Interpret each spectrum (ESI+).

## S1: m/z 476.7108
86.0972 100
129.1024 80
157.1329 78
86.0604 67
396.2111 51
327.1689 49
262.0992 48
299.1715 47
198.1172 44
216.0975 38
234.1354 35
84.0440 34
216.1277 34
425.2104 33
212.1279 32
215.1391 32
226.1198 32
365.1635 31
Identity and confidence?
Fragments with one fitting formula: 129.1024 C6H13N2O+, 86.0972 C5H12N+, 86.0604 C4H8NO+, 84.0440 C4H6NO+. Observed at 78 s.

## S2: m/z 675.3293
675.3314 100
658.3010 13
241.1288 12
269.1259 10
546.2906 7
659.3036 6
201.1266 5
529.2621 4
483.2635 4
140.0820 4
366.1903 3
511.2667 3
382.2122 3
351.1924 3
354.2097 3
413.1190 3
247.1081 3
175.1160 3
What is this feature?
Likely formula C27H46N8O12 ([M+H]+, ion C27H47N8O12+). This scan alone may not settle the call. Observed at 79 s.
Ranked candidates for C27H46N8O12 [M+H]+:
- CC(C)CC(NC(=O)C(CCC(=O)O)NC(=O)C(N)CCCN=C(N)N)C(=O)NC(CCC(=O)O)C(=O)NC(CCC(=O)O)C(=O)O: 0.12
- CCC(C)C(NC(=O)C(CCC(=O)O)NC(=O)C(N)CCCNC(=N)N)C(=O)NC(CCC(=O)O)C(=O)NC(CCC(=O)O)C(=O)O (in silico): 0.03
- none of these: 0.85
Fragment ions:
- 140.0820 = C6H10N3O+
- 201.1266 = C14H17O+
- 247.1081 = C13H15N2O3+
- 354.2097 = C11H28N7O6+
- 413.1190 = C17H21N2O10+
- 483.2635 = C19H39N4O10+ loss of C8H8N4O2
- 658.3010 = C27H44N7O12+ loss of NH3
- 675.3314 = C27H47N8O12+ precursor

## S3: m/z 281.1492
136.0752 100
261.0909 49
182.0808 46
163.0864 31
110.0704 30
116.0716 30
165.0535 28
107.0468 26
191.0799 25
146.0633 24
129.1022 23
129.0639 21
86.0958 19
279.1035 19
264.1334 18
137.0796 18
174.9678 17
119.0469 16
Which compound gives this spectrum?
Likely formula C14H20N2O4 ([M+H]+, ion C14H21N2O4+). Some main peaks are unassigned, so the spectrum may be mixed. Observed at 80 s.

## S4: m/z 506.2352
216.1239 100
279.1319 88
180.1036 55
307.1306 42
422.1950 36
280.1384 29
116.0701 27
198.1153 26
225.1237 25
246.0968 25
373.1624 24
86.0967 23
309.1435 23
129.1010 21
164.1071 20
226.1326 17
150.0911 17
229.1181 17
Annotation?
Likely formula C21H35N3O11 ([M+H]+, ion C21H36N3O11+). Observed at 82 s.
Ranked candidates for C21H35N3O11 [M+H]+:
- CC(C)C(NCC(=O)C(O)C(O)C(O)CO)C(=O)NC(CCC(=O)O)C(=O)N1CCCC1C(=O)O (in silico): 0.13
- none of these: 0.87
Fragment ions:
- 86.0967 = C5H12N+
- 116.0701 = C5H10NO2+
- 150.0911 = C9H12NO+
- 164.1071 = C10H14NO+
- 198.1153 = C13H14N2+•
- 216.1239 = C10H18NO4+
- 225.1237 = C11H17N2O3+
- 226.1326 = C14H16N3+
- 229.1181 = C10H17N2O4+
- 246.0968 = C10H16NO6+
- 280.1384 = C11H22NO7+
- 309.1435 = C15H21N2O5+ loss of C6H15NO6
- 373.1624 = C16H25N2O8+ loss of C5H11NO3

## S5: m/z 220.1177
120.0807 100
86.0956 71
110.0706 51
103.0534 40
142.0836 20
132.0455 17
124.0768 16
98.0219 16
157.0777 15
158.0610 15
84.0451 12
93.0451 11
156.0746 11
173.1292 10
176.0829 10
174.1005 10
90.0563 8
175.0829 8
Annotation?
Best ion formula, uncertain: C9H18NO5+. Observed at 82 s.
Fragment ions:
- 84.0451 = C4H6NO+ loss of C5H12O4
- 86.0956 = C5H12N+ loss of C4H6O5
- 103.0534 = C8H7+ loss of CH11NO5
- 120.0807 = C8H10N+ loss of CH8O5

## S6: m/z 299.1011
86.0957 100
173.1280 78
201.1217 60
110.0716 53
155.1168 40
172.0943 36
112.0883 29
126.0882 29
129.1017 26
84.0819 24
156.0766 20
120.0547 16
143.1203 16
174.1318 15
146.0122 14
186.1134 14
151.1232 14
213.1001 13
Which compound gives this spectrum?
Losses from the precursor: C3H2O3 to 213.1001. Fragments with one fitting formula: 120.0547 C6H6N3+, 86.0957 C5H12N+. Observed at 84 s.

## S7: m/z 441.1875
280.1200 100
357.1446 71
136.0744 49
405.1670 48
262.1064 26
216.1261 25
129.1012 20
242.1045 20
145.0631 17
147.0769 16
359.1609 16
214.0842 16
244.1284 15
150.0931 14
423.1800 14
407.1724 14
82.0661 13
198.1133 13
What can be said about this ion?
Best ion formula, uncertain: C20H29N2O9+. Observed at 85 s.
Ranked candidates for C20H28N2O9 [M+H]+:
- O=C(CNC(Cc1ccc(O)cc1)C(=O)N1CCCC1C(=O)O)C(O)C(O)C(O)CO (in silico): 0.08
- O=C(O)C1CCCN1C(=O)C(Cc1ccc(O)cc1)NCC1(O)OC(CO)C(O)C1O (in silico): 0.05
- none of these: 0.87
Fragment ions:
- 147.0769 = C5H11N2O3+
- 198.1133 = C10H16NO3+
- 214.0842 = C10H14O5+•
- 216.1261 = C13H16N2O+•
- 242.1045 = C14H14N2O2+•
- 262.1064 = C14H16NO4+ loss of C6H13NO5
- 280.1200 = C17H16N2O2+•
- 357.1446 = C19H21N2O5+ loss of CH8O4
- 359.1609 = C19H23N2O5+ loss of CH6O4
- 405.1670 = C20H25N2O7+ loss of 2 H2O

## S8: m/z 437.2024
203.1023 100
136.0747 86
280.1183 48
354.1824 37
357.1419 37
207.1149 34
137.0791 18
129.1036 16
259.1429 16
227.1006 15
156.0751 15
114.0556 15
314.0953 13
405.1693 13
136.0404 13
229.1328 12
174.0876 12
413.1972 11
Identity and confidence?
Best ion formula, uncertain: C20H29N4O7+. This scan alone may not settle the call. Observed at 86 s.
Fragment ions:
- 114.0556 = C5H8NO2+
- 174.0876 = C6H12N3O3+
- 203.1023 = C8H15N2O4+
- 229.1328 = C14H17N2O+
- 259.1429 = C15H19N2O2+ loss of C5H10N2O5
- 280.1183 = C14H18NO5+ loss of C6H11N3O2
- 357.1419 = C14H21N4O7+ loss of C6H8

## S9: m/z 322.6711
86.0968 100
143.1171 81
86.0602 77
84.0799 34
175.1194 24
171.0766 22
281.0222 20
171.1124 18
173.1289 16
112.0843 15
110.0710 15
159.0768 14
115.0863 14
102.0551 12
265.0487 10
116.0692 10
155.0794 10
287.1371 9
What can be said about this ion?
Fragments with one fitting formula: 115.0863 C5H11N2O+, 110.0710 C5H8N3+, 102.0551 C4H8NO2+, 86.0968 C5H12N+, 86.0602 C4H8NO+, 84.0799 C5H10N+. Observed at 86 s.

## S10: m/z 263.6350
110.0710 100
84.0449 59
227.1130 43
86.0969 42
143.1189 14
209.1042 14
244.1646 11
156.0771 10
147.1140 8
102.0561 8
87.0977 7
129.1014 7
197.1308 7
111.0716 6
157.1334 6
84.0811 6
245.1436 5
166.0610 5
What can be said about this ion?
Unknown. Observed at 88 s.

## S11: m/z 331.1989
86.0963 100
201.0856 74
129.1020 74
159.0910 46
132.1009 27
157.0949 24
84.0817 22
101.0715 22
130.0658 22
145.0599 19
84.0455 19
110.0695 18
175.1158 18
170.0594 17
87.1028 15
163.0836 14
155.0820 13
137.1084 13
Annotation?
Likely formula C14H26N4O5 ([M+H]+, ion C14H27N4O5+). This scan alone may not settle the call. Observed at 89 s.
Fragment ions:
- 84.0817 = C5H10N+
- 86.0963 = C5H12N+
- 101.0715 = C4H9N2O+
- 129.1020 = C6H13N2O+
- 130.0658 = C9H8N+
- 145.0599 = C5H9N2O3+ loss of C9H18N2O2
- 155.0820 = C7H11N2O2+ loss of C7H16N2O3
- 159.0910 = C10H11N2+ loss of C4H16N2O5
- 170.0594 = C11H8NO+ loss of C3H19N3O4

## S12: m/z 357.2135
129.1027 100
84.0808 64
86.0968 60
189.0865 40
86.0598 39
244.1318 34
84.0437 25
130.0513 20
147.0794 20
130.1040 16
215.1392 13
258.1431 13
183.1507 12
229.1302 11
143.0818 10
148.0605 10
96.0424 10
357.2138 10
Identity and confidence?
[M+H]+ of C16H28N4O5; a weak lead is Ile-Pro-Gln, CCC(C)C(N)C(=O)N1CCCC1C(=O)NC(CCC(N)=O)C(=O)O or something close to it. This scan alone may not settle the call. Observed at 89 s.
Ranked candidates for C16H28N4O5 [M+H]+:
- Ile-Pro-Gln, CCC(C)C(N)C(=O)N1CCCC1C(=O)NC(CCC(N)=O)C(=O)O: 0.35
- Leu-Pro-Gln, CC(C)CC(N)C(=O)N1CCCC1C(=O)NC(CCC(N)=O)C(=O)O: 0.18
- none of these: 0.47
Fragment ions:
- 84.0437 = C4H6NO+
- 84.0808 = C5H10N+
- 86.0598 = C4H8NO+
- 86.0968 = C5H12N+
- 129.1027 = C6H13N2O+
- 143.0818 = C6H11N2O2+
- 148.0605 = C5H10NO4+
- 189.0865 = C7H13N2O4+ loss of C9H16N2O
- 215.1392 = C10H19N2O3+ loss of C6H10N2O2
- 229.1302 = C9H17N4O3+ loss of C7H12O2
- 357.2138 = C16H29N4O5+ precursor

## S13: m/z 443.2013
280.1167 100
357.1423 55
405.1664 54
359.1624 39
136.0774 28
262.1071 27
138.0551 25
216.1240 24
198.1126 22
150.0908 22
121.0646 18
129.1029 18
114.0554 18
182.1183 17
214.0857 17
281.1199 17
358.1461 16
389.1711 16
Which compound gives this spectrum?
Likely formula C20H30N2O9 ([M+H]+, ion C20H31N2O9+). Observed at 90 s.
Ranked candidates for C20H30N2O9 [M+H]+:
- CC(C)C(NC(=O)C(Cc1ccc(O)cc1)NCC(=O)C(O)C(O)C(O)CO)C(=O)O (in silico): 0.06
- CC(C)C(NC(=O)C(Cc1ccc(O)cc1)NCC1(O)OC(CO)C(O)C1O)C(=O)O (in silico): 0.05
- none of these: 0.89
Fragment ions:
- 114.0554 = C5H8NO2+
- 121.0646 = C8H9O+
- 129.1029 = C6H13N2O+
- 138.0551 = C7H8NO2+
- 150.0908 = C9H12NO+
- 182.1183 = C10H16NO2+
- 198.1126 = C10H16NO3+
- 214.0857 = C13H12NO2+
- 216.1240 = C10H18NO4+
- 262.1071 = C14H16NO4+ loss of C6H15NO5
- 280.1167 = C14H18NO5+ loss of C6H13NO4
- 389.1711 = C20H25N2O6+ loss of 3 H2O

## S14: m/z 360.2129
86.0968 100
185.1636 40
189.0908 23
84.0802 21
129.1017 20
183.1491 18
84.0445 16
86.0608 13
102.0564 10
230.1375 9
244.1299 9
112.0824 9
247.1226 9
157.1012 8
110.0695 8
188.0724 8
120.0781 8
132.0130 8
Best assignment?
Likely formula C16H29N3O6 ([M+H]+, ion C16H30N3O6+). Observed at 90 s.
Ranked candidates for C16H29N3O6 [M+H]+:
- Leu-Val-Glu, CC(C)CC(N)C(=O)NC(C(=O)NC(CCC(=O)O)C(=O)O)C(C)C: 0.14
- Ile-Val-Glu, CCC(C)C(N)C(=O)NC(C(=O)NC(CCC(=O)O)C(=O)O)C(C)C: 0.12
- Val-Ile-Glu, CCC(C)C(NC(=O)C(N)C(C)C)C(=O)NC(CCC(=O)O)C(=O)O: 0.08
- Leu-Glu-Val, CC(C)CC(N)C(=O)NC(CCC(=O)O)C(=O)NC(C(=O)O)C(C)C: 0.07
- CCCC(NC(=O)C(N)CC(C)C)C(=O)NC(CCC(=O)O)C(=O)O (in silico): 0.04
- none of these: 0.55
Fragment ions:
- 84.0445 = C4H6NO+
- 84.0802 = C5H10N+
- 86.0608 = C4H8NO+
- 86.0968 = C5H12N+
- 129.1017 = C6H13N2O+
- 157.1012 = C12H13+
- 183.1491 = C10H19N2O+ loss of C6H11NO5
- 189.0908 = C12H13O2+ loss of C4H17N3O4
- 230.1375 = C11H20NO4+ loss of C5H10N2O2
- 244.1299 = C10H18N3O4+ loss of C6H12O2

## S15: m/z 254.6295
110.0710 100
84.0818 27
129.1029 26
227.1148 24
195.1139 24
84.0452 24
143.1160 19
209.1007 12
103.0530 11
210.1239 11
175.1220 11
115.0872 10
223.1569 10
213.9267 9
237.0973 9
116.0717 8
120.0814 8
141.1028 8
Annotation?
No confident match or formula. Observed at 90 s.

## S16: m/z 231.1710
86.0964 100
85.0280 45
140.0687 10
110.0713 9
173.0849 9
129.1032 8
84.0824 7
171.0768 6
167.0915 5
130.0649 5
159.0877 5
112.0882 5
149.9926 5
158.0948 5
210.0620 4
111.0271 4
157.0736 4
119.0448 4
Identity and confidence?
Best ion formula, uncertain: C11H23N2O3+. Observed at 91 s.
Fragment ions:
- 85.0280 = C4H5O2+ loss of C7H18N2O
- 86.0964 = C5H12N+ loss of C6H11NO3
- 129.1032 = C6H13N2O+ loss of C5H10O2

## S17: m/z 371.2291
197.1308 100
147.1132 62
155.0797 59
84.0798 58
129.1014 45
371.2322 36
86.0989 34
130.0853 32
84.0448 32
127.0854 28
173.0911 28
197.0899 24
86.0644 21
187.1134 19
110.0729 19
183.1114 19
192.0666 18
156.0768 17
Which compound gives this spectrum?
Ion formula C17H31N4O5+; adduct and structure open. This scan alone may not settle the call. Observed at 92 s.

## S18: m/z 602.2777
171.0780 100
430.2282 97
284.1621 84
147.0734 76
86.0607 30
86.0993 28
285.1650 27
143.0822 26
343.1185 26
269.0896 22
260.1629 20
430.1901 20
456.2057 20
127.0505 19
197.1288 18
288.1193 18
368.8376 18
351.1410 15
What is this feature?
Likely formula C24H39N7O11 ([M+H]+, ion C24H40N7O11+). Likely class: Carboxylic acids and derivatives. This scan alone may not settle the call. Observed at 93 s.
Fragment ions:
- 86.0607 = C4H8NO+
- 127.0505 = C5H7N2O2+
- 143.0822 = C6H11N2O2+
- 197.1288 = C10H17N2O2+
- 430.1901 = C12H28N7O10+ loss of C12H12O
- 456.2057 = C14H30N7O10+ loss of C10H10O

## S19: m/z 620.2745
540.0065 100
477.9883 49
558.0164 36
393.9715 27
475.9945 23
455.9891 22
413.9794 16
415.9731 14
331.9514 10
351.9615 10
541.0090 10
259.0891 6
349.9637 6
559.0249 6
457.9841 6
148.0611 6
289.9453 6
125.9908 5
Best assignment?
Best ion formula, uncertain: C25H42N5O13+. This scan alone may not settle the call. Some main peaks are unassigned, so the spectrum may be mixed. Observed at 93 s.

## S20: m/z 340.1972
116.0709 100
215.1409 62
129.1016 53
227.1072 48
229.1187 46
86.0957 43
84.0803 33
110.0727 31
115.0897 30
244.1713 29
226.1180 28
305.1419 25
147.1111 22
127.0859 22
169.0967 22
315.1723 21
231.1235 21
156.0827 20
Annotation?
Fragments with one fitting formula: 116.0709 C5H10NO2+, 86.0957 C5H12N+, 84.0803 C5H10N+. Observed at 94 s.

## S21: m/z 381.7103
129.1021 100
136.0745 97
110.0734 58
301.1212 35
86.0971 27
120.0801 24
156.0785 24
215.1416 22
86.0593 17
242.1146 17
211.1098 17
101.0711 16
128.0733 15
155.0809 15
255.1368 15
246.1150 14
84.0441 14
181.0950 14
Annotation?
Fragments with one fitting formula: 120.0801 C8H10N+, 101.0711 C4H9N2O+, 86.0971 C5H12N+, 86.0593 C4H8NO+, 84.0441 C4H6NO+. Observed at 94 s.

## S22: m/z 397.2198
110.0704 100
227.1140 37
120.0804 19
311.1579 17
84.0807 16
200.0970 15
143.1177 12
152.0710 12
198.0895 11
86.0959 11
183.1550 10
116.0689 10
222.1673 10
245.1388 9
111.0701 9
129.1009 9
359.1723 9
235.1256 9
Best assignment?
Best ion formula, uncertain: C17H29N6O5+. This scan alone may not settle the call. Observed at 95 s.
Fragment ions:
- 84.0807 = C5H10N+
- 86.0959 = C5H12N+
- 110.0704 = C5H8N3+
- 120.0804 = C8H10N+
- 143.1177 = C7H15N2O+
- 152.0710 = C8H10NO2+
- 227.1140 = C9H15N4O3+ loss of C8H14N2O2
- 311.1579 = C13H21N5O4+•

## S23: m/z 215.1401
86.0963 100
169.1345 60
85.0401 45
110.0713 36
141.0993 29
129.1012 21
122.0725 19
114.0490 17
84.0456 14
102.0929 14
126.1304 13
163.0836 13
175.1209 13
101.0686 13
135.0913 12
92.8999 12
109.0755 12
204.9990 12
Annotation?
Likely formula C10H18N2O3 ([M+H]+, ion C10H19N2O3+). This scan alone may not settle the call. Observed at 98 s.
Ranked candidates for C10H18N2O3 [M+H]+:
- CC(C)CC1NC(=O)C(C(C)O)NC1=O: 0.11
- N6-Crotonyl-lysine, CC=CC(=O)NCCCCC(N)C(=O)O: 0.03
- none of these: 0.86
Fragment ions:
- 85.0401 = C3H5N2O+ loss of C7H14O2
- 86.0963 = C5H12N+ loss of C5H7NO3
- 109.0755 = C6H9N2+ loss of C4H10O3
- 122.0725 = C8H10O+•
- 135.0913 = C8H11N2+ loss of C2H8O3
- 169.1345 = C9H17N2O+ loss of CH2O2

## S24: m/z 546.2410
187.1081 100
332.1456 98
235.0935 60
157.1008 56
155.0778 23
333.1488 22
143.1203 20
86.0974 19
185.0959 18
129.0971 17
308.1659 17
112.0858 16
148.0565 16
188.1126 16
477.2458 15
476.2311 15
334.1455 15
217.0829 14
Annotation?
Best ion formula, uncertain: C22H36N5O11+. Observed at 98 s.
Fragment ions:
- 86.0974 = C5H12N+
- 157.1008 = C12H13+
- 185.0959 = C13H13O+
- 187.1081 = C8H15N2O3+
- 217.0829 = C8H13N2O5+
- 235.0935 = C8H15N2O6+
- 308.1659 = C20H22NO2+
- 332.1456 = C13H22N3O7+

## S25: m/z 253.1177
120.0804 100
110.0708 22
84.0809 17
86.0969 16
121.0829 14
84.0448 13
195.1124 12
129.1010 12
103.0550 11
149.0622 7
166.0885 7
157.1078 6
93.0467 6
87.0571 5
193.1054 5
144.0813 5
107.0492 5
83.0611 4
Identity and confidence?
[M+H]+ of C12H16N2O4; a weak lead is Ser-phe, NC(CO)C(=O)NC(Cc1ccccc1)C(=O)O or something close to it. Likely class: Carboxylic acids and derivatives. Observed at 98 s.
Ranked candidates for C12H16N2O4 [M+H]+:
- H-Phe-Ser-OH, NC(Cc1ccccc1)C(=O)NC(CO)C(=O)O: 0.14
- Ser-phe, NC(CO)C(=O)NC(Cc1ccccc1)C(=O)O: 0.11
- none of these: 0.75
Fragment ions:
- 83.0611 = C4H7N2+ loss of C8H10O4
- 84.0448 = C4H6NO+ loss of C8H11NO3
- 84.0809 = C5H10N+ loss of C7H7NO4
- 86.0969 = C5H12N+ loss of C7H5NO4
- 103.0550 = C8H7+ loss of C4H10N2O4
- 107.0492 = C7H7O+ loss of C5H10N2O3
- 120.0804 = C8H10N+ loss of C4H7NO4
- 144.0813 = C10H10N+ loss of C2H7NO4
- 195.1124 = C10H15N2O2+ loss of C2H2O2

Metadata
Source given for the study: multiple bacteria species
Instrument: maXis
Material: bacterial culture
Medium: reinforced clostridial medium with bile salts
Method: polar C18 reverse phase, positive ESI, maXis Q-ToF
Time: 72 h anaerobic incubation
Strain: Stomatobaculum longum ACC2
Extract: methanol
Title: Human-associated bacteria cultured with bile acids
